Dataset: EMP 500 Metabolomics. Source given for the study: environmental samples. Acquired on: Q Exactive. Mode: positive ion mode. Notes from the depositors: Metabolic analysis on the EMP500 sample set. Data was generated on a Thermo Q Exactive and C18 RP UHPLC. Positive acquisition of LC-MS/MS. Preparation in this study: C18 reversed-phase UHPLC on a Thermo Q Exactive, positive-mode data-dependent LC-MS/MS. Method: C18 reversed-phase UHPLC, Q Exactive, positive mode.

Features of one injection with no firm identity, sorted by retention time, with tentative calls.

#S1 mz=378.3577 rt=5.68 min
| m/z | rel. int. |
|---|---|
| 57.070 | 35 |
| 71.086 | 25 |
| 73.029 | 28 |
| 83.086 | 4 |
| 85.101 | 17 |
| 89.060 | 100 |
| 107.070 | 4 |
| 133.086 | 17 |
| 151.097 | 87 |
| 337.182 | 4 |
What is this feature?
Likely 2-[2-(2-pentadecoxyethoxy)ethoxy]ethanol, CCCCCCCCCCCCCCCOCCOCCOCCO or a close isomer (C21H44O4, [M+NH4]+). Class: Organooxygen compounds.
Peak assignments: 57.070 C4H9+ | 71.086 C5H11+ | 73.029 C3H5O2+ | 85.101 C6H13+ | 151.097 C6H15O4+
Possible structures for C21H44O4 [M+NH4]+ (probability): 2-[2-(2-pentadecoxyethoxy)ethoxy]ethanol, CCCCCCCCCCCCCCCOCCOCCOCCO, p=0.70 | not listed, p=0.30

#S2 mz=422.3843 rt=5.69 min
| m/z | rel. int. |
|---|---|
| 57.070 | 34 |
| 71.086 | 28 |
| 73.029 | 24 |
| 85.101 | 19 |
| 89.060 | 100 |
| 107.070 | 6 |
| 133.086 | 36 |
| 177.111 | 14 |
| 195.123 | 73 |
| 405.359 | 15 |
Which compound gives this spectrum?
Likely 2-[2-[2-(2-pentadecoxyethoxy)ethoxy]ethoxy]ethanol, CCCCCCCCCCCCCCCOCCOCCOCCOCCO or a close isomer (C23H48O5, [M+NH4]+).
Peak assignments: 57.070 C4H9+ | 71.086 C5H11+ | 73.029 C3H5O2+ | 85.101 C6H13+ | 107.070 C4H11O3+ | 195.123 C8H19O5+ | 405.359 C23H49O5+ (NH3 lost)
Possible structures for C23H48O5 [M+NH4]+ (probability): 2-[2-[2-(2-pentadecoxyethoxy)ethoxy]ethoxy]ethanol, CCCCCCCCCCCCCCCOCCOCCOCCOCCO, p=0.70 | not listed, p=0.30

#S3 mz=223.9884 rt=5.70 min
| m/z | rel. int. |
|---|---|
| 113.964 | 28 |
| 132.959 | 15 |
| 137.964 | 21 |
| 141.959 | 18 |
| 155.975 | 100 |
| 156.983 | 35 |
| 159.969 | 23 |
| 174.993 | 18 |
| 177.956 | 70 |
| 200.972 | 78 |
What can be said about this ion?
Likely inorganic or metal-containing ion.

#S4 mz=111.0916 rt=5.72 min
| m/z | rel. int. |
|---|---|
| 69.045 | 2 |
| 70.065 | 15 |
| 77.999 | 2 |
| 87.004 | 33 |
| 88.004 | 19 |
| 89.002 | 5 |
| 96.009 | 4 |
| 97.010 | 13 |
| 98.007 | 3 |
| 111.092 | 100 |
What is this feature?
Tentative composition C6H11N2+. This spectrum alone may not be enough to confirm it.

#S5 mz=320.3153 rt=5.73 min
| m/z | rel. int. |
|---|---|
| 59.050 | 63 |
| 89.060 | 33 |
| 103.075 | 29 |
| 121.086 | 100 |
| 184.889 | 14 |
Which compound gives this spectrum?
Likely 1-[2-(2-methoxyethoxy)ethoxy]tridecane, CCCCCCCCCCCCCOCCOCCOC or a close isomer (C18H38O3, [M+NH4]+). Class: Organooxygen compounds.
Peak assignments: 59.050 C3H7O+ | 103.075 C5H11O2+ | 121.086 C5H13O3+ (C13H29N lost)
Possible structures for C18H38O3 [M+NH4]+ (probability): 1-[2-(2-methoxyethoxy)ethoxy]tridecane, CCCCCCCCCCCCCOCCOCCOC, p=0.71 | not listed, p=0.29

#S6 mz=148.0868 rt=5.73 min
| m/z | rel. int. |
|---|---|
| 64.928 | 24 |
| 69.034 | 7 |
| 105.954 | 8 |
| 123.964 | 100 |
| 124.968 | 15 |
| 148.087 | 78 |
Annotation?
Ion formula C8H10N3+; adduct and structure open. A better scan would help confirm this. Some main peaks are unassigned, so the spectrum may be mixed.

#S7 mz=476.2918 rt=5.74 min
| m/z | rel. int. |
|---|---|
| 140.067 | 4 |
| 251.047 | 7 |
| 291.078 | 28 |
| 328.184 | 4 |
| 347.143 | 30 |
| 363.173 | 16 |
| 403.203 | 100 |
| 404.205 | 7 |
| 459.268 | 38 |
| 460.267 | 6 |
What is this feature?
Candidate ion formulas, none certain: C26H42N3O3S+ 0.18; C27H43NO4P+ 0.17. Losses from the precursor: NH3 to 459.268.

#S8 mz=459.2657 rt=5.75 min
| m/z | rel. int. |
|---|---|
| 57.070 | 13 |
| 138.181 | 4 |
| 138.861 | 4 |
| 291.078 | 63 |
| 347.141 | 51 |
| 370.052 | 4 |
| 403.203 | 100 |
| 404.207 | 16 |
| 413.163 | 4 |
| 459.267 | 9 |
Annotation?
Tentative composition C27H40O4P+.
Peak assignments: 57.070 C4H9+ | 291.078 C15H16O4P+ (C12H24 lost) | 347.141 C19H24O4P+ (C8H16 lost) | 403.203 C23H32O4P+ (C4H8 lost) | 459.267 C27H40O4P+ precursor

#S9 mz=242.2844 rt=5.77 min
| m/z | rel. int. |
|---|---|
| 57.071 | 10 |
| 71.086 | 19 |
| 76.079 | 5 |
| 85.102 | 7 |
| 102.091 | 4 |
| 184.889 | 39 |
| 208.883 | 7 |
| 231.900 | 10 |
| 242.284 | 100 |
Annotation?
Ion formula C16H36N+; adduct and structure open.

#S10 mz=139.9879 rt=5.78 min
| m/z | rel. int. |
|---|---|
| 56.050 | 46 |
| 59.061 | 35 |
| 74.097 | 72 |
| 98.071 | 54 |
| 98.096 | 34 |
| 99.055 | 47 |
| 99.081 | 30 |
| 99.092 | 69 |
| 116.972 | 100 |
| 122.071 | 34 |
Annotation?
No annotation.

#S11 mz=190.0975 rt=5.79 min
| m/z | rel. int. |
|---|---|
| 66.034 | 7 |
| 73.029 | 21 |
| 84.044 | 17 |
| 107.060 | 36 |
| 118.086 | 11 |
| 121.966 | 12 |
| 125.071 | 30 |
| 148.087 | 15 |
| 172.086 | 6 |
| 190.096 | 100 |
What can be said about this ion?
Losses from the precursor: C2H2O to 148.087. Low-mass fragments fit 148.087 C8H10N3+, 107.060 C6H7N2+, 84.044 C4H6NO+, 66.034 C4H4N+.

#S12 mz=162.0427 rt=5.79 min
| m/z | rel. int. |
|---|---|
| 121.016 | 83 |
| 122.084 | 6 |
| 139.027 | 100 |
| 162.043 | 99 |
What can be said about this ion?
Likely calcium adduct ion: CaC2H10N4O2+.

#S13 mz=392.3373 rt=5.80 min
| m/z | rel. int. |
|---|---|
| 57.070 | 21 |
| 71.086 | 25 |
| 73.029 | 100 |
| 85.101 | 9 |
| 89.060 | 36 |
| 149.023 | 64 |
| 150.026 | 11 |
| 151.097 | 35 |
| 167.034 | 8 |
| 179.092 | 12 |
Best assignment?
Likely formula C21H42O5 ([M+NH4]+, ion C21H46NO5+).
Peak assignments: 57.070 C4H9+ | 71.086 C5H11+ | 73.029 C3H5O2+ | 85.101 C6H13+ | 151.097 C6H15O4+ | 179.092 C7H15O5+
Possible structures for C21H42O5 [M+NH4]+ (probability): CCCCCCCCCCCCCCOCCOCCOCCOC=O (in silico), p=0.19 | not listed, p=0.81

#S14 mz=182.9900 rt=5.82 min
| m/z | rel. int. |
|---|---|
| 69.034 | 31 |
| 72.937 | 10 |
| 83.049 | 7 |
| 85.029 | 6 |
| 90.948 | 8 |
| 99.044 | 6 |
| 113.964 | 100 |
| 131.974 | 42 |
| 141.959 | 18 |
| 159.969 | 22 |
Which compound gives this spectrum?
Likely inorganic or metal-containing ion. A better scan would help confirm this.

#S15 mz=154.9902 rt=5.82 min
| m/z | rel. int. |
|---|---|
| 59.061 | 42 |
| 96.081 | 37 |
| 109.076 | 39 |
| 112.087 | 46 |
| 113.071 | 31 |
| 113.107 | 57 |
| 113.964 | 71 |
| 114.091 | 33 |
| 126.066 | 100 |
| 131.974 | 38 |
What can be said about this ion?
Likely iron adduct ion: FeC4H7N2O+.

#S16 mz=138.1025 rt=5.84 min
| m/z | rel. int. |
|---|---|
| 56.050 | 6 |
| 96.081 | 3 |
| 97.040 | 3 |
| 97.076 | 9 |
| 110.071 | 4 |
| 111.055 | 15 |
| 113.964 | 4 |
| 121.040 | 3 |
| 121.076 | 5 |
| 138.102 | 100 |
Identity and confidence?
Tentative composition C7H12N3+.
Peak assignments: 56.050 C3H6N+ (C4H6N2 lost) | 96.081 C6H10N+ (CH2N2 lost) | 97.076 C5H9N2+ (C2H3N lost) | 110.071 C5H8N3+ (C2H4 lost) | 121.076 C7H9N2+ (NH3 lost) | 138.102 C7H12N3+ precursor

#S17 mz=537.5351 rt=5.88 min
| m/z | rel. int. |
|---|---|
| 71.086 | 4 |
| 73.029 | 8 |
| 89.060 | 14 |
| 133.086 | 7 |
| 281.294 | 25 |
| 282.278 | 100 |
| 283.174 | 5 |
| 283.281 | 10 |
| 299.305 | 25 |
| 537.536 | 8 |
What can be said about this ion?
Tentatively N-[2-(hexadecanoylamino)ethyl]hexadecanamide, CCCCCCCCCCCCCCCC(=O)NCCNC(=O)CCCCCCCCCCCCCCC or a related isomer (C34H68N2O2, [M+H]+).
Peak assignments: 71.086 C5H11+ | 73.029 C3H5O2+ | 281.294 C18H37N2+ | 282.278 C18H36NO+ | 299.305 C18H39N2O+ | 537.536 C34H69N2O2+ precursor
Possible structures for C34H68N2O2 [M+H]+ (probability): N-[2-(hexadecanoylamino)ethyl]hexadecanamide, CCCCCCCCCCCCCCCC(=O)NCCNC(=O)CCCCCCCCCCCCCCC, p=0.69 | 2-hexyl-N-[2-(2-hexyldecanoylamino)ethyl]decanamide, CCCCCCCCC(CCCCCC)C(=O)NCCNC(=O)C(CCCCCC)CCCCCCCC, p=0.05 | not listed, p=0.26

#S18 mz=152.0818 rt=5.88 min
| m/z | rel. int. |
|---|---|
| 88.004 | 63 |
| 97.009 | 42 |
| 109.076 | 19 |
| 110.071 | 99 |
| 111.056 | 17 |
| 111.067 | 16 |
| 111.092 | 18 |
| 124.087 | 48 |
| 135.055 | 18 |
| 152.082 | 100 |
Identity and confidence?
Tentative composition C7H10N3O+.
Peak assignments: 109.076 C6H9N2+ (HNCO lost) | 110.071 C5H8N3+ (C2H2O lost) | 111.056 C5H7N2O+ (C2H3N lost) | 124.087 C6H10N3+ (CO lost) | 135.055 C7H7N2O+ (NH3 lost) | 152.082 C7H10N3O+ precursor
Possible structures for C7H11N3O2 [M+H-H2O]+ (probability): 1-Methyl-L-histidine, Cn1cnc(CC(N)C(=O)O)c1, p=0.21 | 3-amino-4-(1H-imidazol-5-yl)butanoic acid, NC(CC(=O)O)Cc1cnc[nH]1, p=0.06 | not listed, p=0.73

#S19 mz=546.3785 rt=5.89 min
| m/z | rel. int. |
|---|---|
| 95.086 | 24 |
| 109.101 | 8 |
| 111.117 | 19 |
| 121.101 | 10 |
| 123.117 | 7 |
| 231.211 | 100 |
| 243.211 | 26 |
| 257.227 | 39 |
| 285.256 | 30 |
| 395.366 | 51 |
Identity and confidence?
Ion formula C32H52NO6+; adduct and structure open. A better scan would help confirm this.
Peak assignments: 95.086 C7H11+ | 109.101 C8H13+ | 111.117 C8H15+ | 121.101 C9H13+ | 123.117 C9H15+ | 231.211 C17H27+ | 243.211 C18H27+ | 257.227 C19H29+ | 285.256 C21H33+ | 395.366 C29H47+ (C3H5NO6 lost)

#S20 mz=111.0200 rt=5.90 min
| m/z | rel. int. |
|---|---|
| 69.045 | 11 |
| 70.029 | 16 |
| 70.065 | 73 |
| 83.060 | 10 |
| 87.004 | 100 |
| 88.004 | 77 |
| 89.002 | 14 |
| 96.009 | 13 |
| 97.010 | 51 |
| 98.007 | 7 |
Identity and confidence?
No confident match or formula.

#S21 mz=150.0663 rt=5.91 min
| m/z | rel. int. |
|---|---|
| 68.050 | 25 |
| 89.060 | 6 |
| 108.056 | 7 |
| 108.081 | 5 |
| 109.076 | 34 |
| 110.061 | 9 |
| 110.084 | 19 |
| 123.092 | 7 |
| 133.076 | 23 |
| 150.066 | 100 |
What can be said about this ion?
Tentative composition C7H8N3O+.

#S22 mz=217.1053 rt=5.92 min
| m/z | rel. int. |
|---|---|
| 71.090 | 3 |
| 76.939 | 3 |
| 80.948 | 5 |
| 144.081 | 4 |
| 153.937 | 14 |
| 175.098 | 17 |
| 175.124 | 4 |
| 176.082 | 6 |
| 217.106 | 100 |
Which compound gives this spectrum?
Likely inorganic or metal-containing ion. A better scan would help confirm this.

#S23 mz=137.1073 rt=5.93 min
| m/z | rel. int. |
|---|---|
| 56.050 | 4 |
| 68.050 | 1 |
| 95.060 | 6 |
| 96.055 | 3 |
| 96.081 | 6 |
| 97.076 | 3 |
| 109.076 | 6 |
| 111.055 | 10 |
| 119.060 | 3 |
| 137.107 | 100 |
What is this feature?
Ion formula C8H13N2+; adduct and structure open.
Peak assignments: 56.050 C3H6N+ (C5H7N lost) | 68.050 C4H6N+ (C4H7N lost) | 95.060 C5H7N2+ (C3H6 lost) | 96.081 C6H10N+ (C2H3N lost) | 97.076 C5H9N2+ (C3H4 lost) | 109.076 C6H9N2+ (C2H4 lost) | 137.107 C8H13N2+ precursor

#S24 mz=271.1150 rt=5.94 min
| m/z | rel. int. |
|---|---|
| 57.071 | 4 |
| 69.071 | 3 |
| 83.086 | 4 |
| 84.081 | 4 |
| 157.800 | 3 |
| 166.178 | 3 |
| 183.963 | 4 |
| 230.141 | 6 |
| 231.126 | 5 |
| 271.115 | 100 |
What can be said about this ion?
Likely inorganic or metal-containing ion. A better scan would help confirm this.

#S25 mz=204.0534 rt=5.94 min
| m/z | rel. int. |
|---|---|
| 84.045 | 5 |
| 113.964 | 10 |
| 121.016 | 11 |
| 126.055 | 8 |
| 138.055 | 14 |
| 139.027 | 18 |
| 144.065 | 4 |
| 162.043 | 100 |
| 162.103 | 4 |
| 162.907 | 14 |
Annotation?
Likely formula C8H11N3O ([M+K]+, ion C8H11KN3O+). This ion alone may not settle the call.
Peak assignments: 84.045 C4H6NO+ (C4H5KN2 lost) | 121.016 C4H6KN2+ (C4H5NO lost) | 139.027 C4H8KN2O+ (C4H3N lost) | 162.043 C6H9KN3+ (C2H2O lost)

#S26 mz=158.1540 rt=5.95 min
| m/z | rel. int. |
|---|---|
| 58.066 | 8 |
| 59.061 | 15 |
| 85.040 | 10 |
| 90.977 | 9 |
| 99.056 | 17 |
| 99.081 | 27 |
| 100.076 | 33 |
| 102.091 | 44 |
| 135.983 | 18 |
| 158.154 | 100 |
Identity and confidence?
Likely formula C9H19NO ([M+H]+, ion C9H20NO+).
Peak assignments: 58.066 C3H8N+ (C6H12O lost) | 99.081 C6H11O+ (C3H9N lost) | 100.076 C5H10NO+ (C4H10 lost) | 102.091 C5H12NO+ (C4H8 lost) | 158.154 C9H20NO+ precursor

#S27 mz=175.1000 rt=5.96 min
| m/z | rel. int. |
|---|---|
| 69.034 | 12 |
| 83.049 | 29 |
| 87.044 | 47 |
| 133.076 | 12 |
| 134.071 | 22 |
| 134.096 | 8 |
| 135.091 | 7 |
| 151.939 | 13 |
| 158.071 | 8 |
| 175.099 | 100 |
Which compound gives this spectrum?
Low-mass fragments fit 134.096 C9H12N+.

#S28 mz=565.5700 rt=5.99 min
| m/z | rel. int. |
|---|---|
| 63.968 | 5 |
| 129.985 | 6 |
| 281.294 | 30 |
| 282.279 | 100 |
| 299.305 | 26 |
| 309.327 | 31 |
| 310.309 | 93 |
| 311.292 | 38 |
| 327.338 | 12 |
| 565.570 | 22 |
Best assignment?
Likely N-[2-(hexadecanoylamino)ethyl]octadecanamide, CCCCCCCCCCCCCCCCCC(=O)NCCNC(=O)CCCCCCCCCCCCCCC or a close isomer (C36H72N2O2, [M+H]+).
Peak assignments: 281.294 C18H37N2+ | 282.279 C18H36NO+ | 299.305 C18H39N2O+ | 309.327 C20H41N2+ | 310.309 C20H40NO+ | 327.338 C20H43N2O+ | 565.570 C36H73N2O2+ precursor
Possible structures for C36H72N2O2 [M+H]+ (probability): N-[2-(hexadecanoylamino)ethyl]octadecanamide, CCCCCCCCCCCCCCCCCC(=O)NCCNC(=O)CCCCCCCCCCCCCCC, p=0.72 | not listed, p=0.28

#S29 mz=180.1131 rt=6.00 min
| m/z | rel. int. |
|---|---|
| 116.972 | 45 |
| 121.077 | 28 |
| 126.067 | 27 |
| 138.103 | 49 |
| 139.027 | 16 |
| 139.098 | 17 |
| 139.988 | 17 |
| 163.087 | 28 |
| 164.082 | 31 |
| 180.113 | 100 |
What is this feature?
Tentative composition C9H14N3O+.
Peak assignments: 121.077 C7H9N2+ (C2H5NO lost) | 126.067 C5H8N3O+ (C4H6 lost) | 138.103 C7H12N3+ (C2H2O lost) | 163.087 C9H11N2O+ (NH3 lost) | 164.082 C8H10N3O+ (CH4 lost) | 180.113 C9H14N3O+ precursor

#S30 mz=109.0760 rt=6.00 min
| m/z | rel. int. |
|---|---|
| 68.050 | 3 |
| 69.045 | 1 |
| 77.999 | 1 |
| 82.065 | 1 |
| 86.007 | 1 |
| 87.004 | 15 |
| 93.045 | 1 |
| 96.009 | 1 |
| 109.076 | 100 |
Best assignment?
Likely formula C6H8N2 ([M+H]+, ion C6H9N2+).
